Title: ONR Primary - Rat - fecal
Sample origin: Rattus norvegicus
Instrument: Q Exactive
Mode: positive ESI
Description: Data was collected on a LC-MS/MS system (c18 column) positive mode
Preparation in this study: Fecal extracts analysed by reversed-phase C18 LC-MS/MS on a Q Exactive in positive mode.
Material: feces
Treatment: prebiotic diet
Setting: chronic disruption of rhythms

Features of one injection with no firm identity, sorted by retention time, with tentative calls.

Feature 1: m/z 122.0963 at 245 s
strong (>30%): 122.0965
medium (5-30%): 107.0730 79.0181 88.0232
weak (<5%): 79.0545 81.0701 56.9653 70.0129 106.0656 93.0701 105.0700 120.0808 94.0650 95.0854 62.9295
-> Likely formula C8H11N ([M+H]+, ion C8H12N+).

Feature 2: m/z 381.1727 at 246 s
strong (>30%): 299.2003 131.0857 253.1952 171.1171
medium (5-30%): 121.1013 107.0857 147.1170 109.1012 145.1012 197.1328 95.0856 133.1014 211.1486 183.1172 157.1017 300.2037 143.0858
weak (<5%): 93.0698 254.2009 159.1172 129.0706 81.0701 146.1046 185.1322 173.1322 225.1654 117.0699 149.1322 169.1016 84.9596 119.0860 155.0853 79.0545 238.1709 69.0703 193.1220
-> Formula candidates: C20H29O5S+ 0.86. Small ions: 171.1171 C13H15+, 147.1170 C11H15+, 131.0857 C10H11+, 121.1013 C9H13+, 107.0857 C8H11+.

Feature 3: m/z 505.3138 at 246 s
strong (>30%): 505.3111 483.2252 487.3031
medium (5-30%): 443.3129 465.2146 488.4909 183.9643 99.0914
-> Likely formula C27H46O7 ([M+Na]+, ion C27H46NaO7+).
